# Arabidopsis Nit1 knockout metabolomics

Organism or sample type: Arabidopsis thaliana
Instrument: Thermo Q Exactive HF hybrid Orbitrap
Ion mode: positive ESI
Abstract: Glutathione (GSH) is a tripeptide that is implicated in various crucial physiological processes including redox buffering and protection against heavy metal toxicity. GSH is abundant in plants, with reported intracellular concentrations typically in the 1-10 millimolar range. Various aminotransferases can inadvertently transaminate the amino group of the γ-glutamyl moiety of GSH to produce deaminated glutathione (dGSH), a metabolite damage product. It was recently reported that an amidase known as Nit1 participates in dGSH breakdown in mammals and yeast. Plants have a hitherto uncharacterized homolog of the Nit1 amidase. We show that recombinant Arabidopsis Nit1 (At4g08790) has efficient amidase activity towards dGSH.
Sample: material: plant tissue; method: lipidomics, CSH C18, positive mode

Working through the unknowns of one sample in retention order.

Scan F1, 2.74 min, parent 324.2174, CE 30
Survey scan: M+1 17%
over 70%: 149.0235 [C8H5O3+] | 10 to 30%: 205.0869 | up to 10%: 304.1918
Assignment: C18H30NO4+; most likely C18H26O4 as [M+NH4]+. No structure assigned. Class: Benzene and substituted derivatives. (p = 0.98).
Candidates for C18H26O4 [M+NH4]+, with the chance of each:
  1-O-butyl 2-O-hexyl benzene-1,2-dicarboxylate, CCCCCCOC(=O)c1ccccc1C(=O)OCCCC, p=0.12
  something else, p=0.88

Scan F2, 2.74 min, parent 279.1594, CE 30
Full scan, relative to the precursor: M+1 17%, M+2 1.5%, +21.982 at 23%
over 70%: 149.0235 [C8H5O3+]
Assignment: Tentatively Dibutyl phthalate, CCCCOC(=O)c1ccccc1C(=O)OCCCC or a related isomer (C16H22O4, [M+H]+). Class: Benzene and substituted derivatives. (p = 0.52).
Candidates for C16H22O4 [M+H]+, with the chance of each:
  Dibutyl phthalate, CCCCOC(=O)c1ccccc1C(=O)OCCCC, p=0.47
  Diisobutyl phthalate, CC(C)COC(=O)c1ccccc1C(=O)OCC(C)C, p=0.04
  Octyl hydrogen phthalate, CCCCCCCCOC(=O)c1ccccc1C(=O)O, p=0.04
  something else, p=0.45

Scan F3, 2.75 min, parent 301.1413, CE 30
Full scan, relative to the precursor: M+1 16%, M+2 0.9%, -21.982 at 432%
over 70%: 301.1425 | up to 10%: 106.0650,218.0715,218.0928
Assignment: The ion is C16H22NaO4+. Another ion of the same compound would help confirm this.

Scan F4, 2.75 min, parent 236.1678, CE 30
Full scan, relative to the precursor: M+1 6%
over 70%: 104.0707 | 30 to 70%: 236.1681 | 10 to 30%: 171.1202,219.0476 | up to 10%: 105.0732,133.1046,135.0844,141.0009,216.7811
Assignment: Ranked ion formulas (unconfirmed): C11H26NO2S+, score 0.79. The first would be C11H25NO2S as [M+H]+. If C11H26NO2S+: fragments: 171.1202 C10H19S+, 135.0844 C6H15OS+, 133.1046 C7H17S+, 104.0707 C4H10NO2+.

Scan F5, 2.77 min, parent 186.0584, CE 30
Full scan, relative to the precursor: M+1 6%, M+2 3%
over 70%: 186.0583 [C8H12NO2S+ (precursor)] | up to 10%: 93.0575 [C6H7N+•],106.0653 [C7H8N+ loss of CH4O2S],168.0478 [C8H10NOS+ loss of H2O]
Assignment: Ion formula probably C8H12NO2S+. The call may need more than this one scan. (p = 0.73)

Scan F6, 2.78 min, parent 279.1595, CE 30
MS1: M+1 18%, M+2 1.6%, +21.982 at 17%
over 70%: 149.0235 [C8H5O3+]
Assignment: Tentatively Dibutyl phthalate, CCCCOC(=O)c1ccccc1C(=O)OCCCC or a related isomer (C16H22O4, [M+H]+). Class: Benzene and substituted derivatives. (p = 0.61).
Candidates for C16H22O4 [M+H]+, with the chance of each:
  Dibutyl phthalate, CCCCOC(=O)c1ccccc1C(=O)OCCCC, p=0.48
  Diisobutyl phthalate, CC(C)COC(=O)c1ccccc1C(=O)OCC(C)C, p=0.07
  Octyl hydrogen phthalate, CCCCCCCCOC(=O)c1ccccc1C(=O)O, p=0.06
  something else, p=0.39

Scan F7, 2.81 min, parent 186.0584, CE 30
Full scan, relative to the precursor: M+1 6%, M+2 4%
over 70%: 186.0583 [C8H12NO2S+ (precursor)] | up to 10%: 93.0574 [C6H7N+•],106.0653 [C7H8N+ loss of CH4O2S],168.0477 [C8H10NOS+ loss of H2O]
Assignment: Ion formula probably C8H12NO2S+. The call may need more than this one scan. (p = 0.73)

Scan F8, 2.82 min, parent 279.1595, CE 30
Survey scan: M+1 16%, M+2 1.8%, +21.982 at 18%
over 70%: 149.0235 [C8H5O3+]
Assignment: Tentatively Dibutyl phthalate, CCCCOC(=O)c1ccccc1C(=O)OCCCC or a related isomer (C16H22O4, [M+H]+). Class: Benzene and substituted derivatives. (p = 0.62).
Candidates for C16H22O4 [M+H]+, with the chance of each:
  Dibutyl phthalate, CCCCOC(=O)c1ccccc1C(=O)OCCCC, p=0.48
  Diisobutyl phthalate, CC(C)COC(=O)c1ccccc1C(=O)OCC(C)C, p=0.07
  Octyl hydrogen phthalate, CCCCCCCCOC(=O)c1ccccc1C(=O)O, p=0.06
  Butyl isobutyl phthalate, CCCCOC(=O)c1ccccc1C(=O)OCC(C)C, p=0.03
  something else, p=0.36

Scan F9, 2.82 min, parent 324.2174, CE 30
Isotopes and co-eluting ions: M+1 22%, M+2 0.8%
over 70%: 149.0236 [C8H5O3+] | 10 to 30%: 205.0860 | up to 10%: 217.0982
Assignment: C18H30NO4+; most likely C18H26O4 as [M+NH4]+. No structure assigned. Class: Benzene and substituted derivatives. (p = 0.98).
Candidates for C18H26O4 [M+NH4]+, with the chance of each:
  1-O-butyl 2-O-hexyl benzene-1,2-dicarboxylate, CCCCCCOC(=O)c1ccccc1C(=O)OCCCC, p=0.12
  something else, p=0.88

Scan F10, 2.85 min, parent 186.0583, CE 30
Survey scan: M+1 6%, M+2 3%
over 70%: 186.0582 [C8H12NO2S+ (precursor)] | up to 10%: 93.0574 [C6H7N+•],106.0652 [C7H8N+ loss of CH4O2S],168.0477 [C8H10NOS+ loss of H2O]
Assignment: Ion formula probably C8H12NO2S+. The call may need more than this one scan. (p = 0.69)

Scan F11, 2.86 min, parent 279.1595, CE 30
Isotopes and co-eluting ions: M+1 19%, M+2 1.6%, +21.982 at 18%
over 70%: 149.0235 [C8H5O3+]
Assignment: Tentatively Dibutyl phthalate, CCCCOC(=O)c1ccccc1C(=O)OCCCC or a related isomer (C16H22O4, [M+H]+). Class: Benzene and substituted derivatives. (p = 0.61).
Candidates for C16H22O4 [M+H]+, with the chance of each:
  Dibutyl phthalate, CCCCOC(=O)c1ccccc1C(=O)OCCCC, p=0.48
  Diisobutyl phthalate, CC(C)COC(=O)c1ccccc1C(=O)OCC(C)C, p=0.07
  Octyl hydrogen phthalate, CCCCCCCCOC(=O)c1ccccc1C(=O)O, p=0.06
  Butyl isobutyl phthalate, CCCCOC(=O)c1ccccc1C(=O)OCC(C)C, p=0.03
  something else, p=0.36

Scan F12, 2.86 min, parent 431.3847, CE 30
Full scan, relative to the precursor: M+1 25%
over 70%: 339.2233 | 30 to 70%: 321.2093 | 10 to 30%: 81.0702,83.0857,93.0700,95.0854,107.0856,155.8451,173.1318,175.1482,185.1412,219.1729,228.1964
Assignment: By mass alone: 107.0856 C8H11+, 95.0854 C7H11+, 93.0700 C7H9+, 83.0857 C6H11+, 81.0702 C6H9+.

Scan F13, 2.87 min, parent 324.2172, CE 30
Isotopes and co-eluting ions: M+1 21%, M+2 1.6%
over 70%: 149.0236 [C8H5O3+] | 10 to 30%: 205.0861
Assignment: Tentatively 2-O-(3-methylbutyl) 1-O-pentyl benzene-1,2-dicarboxylate, CCCCCOC(=O)c1ccccc1C(=O)OCCC(C)C or a related isomer (C18H26O4, [M+NH4]+). Class: Benzene and substituted derivatives. (p = 0.51)

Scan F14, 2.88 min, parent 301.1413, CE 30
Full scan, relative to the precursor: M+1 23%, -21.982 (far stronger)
over 70%: 301.1430 [C16H22NaO4+ (precursor)] | up to 10%: 93.0702 [C7H9+],106.0652,121.1012 [C9H13+],173.1336 [C13H17+],211.8237
Assignment: Tentatively Dibutyl phthalate, CCCCOC(=O)c1ccccc1C(=O)OCCCC or a related isomer (C16H22O4, [M+Na]+). Class: Benzene and substituted derivatives. Another ion of the same compound would help confirm this. (p = 0.58)

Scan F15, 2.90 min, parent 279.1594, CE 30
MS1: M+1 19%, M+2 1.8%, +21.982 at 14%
over 70%: 149.0235 [C8H5O3+]
Assignment: Tentatively Dibutyl phthalate, CCCCOC(=O)c1ccccc1C(=O)OCCCC or a related isomer (C16H22O4, [M+H]+). Class: Benzene and substituted derivatives. (p = 0.62).
Candidates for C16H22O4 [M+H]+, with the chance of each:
  Dibutyl phthalate, CCCCOC(=O)c1ccccc1C(=O)OCCCC, p=0.48
  Diisobutyl phthalate, CC(C)COC(=O)c1ccccc1C(=O)OCC(C)C, p=0.07
  Octyl hydrogen phthalate, CCCCCCCCOC(=O)c1ccccc1C(=O)O, p=0.06
  Butyl isobutyl phthalate, CCCCOC(=O)c1ccccc1C(=O)OCC(C)C, p=0.03
  something else, p=0.36

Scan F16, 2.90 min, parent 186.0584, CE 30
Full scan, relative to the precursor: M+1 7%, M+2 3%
over 70%: 186.0583 [C8H12NO2S+ (precursor)] | up to 10%: 93.0574 [C6H7N+•],106.0653 [C7H8N+ loss of CH4O2S],168.0477 [C8H10NOS+ loss of H2O]
Assignment: Ion formula probably C8H12NO2S+. The call may need more than this one scan. (p = 0.73)

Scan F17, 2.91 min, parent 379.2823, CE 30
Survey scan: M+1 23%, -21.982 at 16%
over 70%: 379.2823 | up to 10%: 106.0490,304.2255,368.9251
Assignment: The ion is C21H40NaO4+. Another ion of the same compound would help confirm this.

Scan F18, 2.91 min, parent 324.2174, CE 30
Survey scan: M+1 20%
over 70%: 149.0235 [C8H5O3+] | 10 to 30%: 205.0856 | up to 10%: 304.1920
Assignment: Likely Dipentyl phthalate, CCCCCOC(=O)c1ccccc1C(=O)OCCCCC or a close isomer (C18H26O4, [M+NH4]+). Class: Benzene and substituted derivatives. (p = 0.83)

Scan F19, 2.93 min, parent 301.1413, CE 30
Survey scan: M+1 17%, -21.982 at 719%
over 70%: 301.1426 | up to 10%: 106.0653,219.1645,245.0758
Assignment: The ion is C16H22NaO4+. Another ion of the same compound would help confirm this.

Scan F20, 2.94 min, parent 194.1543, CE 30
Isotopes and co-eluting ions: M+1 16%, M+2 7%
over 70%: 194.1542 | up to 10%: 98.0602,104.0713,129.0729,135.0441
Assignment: The ion is C12H20NO+. Possibly formed in the source.

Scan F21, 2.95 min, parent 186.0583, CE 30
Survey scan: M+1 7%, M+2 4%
over 70%: 186.0584 [C8H12NO2S+ (precursor)] | up to 10%: 93.0574 [C6H7N+•],106.0654 [C7H8N+ loss of CH4O2S],168.0479 [C8H10NOS+ loss of H2O]
Assignment: Ion formula probably C8H12NO2S+. The call may need more than this one scan. (p = 0.72)

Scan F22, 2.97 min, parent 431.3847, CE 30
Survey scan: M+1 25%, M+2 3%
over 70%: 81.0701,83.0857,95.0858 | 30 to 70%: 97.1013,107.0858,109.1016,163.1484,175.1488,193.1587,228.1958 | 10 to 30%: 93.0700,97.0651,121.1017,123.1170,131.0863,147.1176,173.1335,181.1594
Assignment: Ranked ion formulas (unconfirmed): C24H51N2O4+, score 0.75. If C24H51N2O4+: fragments: 228.1958 C13H26NO2+, 193.1587 C13H21O+, 181.1594 C12H21O+, 175.1488 C13H19+, 173.1335 C13H17+, 163.1484 C12H19+, 147.1176 C11H15+, 131.0863 C10H11+, 123.1170 C9H15+, 121.1017 C9H13+, 109.1016 C8H13+, 107.0858 C8H11+, 97.1013 C7H13+, 97.0651 C6H9O+, 95.0858 C7H11+, 93.0700 C7H9+, 83.0857 C6H11+, 81.0701 C6H9+.

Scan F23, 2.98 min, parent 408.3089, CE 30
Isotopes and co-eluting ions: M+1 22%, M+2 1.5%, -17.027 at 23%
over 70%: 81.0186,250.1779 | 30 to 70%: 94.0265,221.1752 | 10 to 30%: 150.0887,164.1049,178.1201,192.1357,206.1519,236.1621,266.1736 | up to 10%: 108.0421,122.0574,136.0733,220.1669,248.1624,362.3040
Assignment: Ranked ion formulas (unconfirmed): C22H43NNaO4+, score 0.10.

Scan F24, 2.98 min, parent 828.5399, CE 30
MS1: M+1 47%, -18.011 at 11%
over 70%: 184.0735 [C5H15NO4P+] | 10 to 30%: 828.5380 [C44H79NO11P+ (precursor)] | up to 10%: 86.0965 [C5H12N+],124.9999 [C2H6O4P+]
Assignment: Probably PC 36:5;O3, C44H78NO11P, as [M+H]+. (p = 0.79)

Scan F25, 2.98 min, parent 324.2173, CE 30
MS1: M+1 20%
over 70%: 149.0235 [C8H5O3+] | 10 to 30%: 205.0860
Assignment: Tentatively Dipentyl phthalate, CCCCCOC(=O)c1ccccc1C(=O)OCCCCC or a related isomer (C18H26O4, [M+NH4]+). Class: Benzene and substituted derivatives. (p = 0.52).
Candidates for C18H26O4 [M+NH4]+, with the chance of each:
  Dipentyl phthalate, CCCCCOC(=O)c1ccccc1C(=O)OCCCCC, p=0.11
  something else, p=0.89
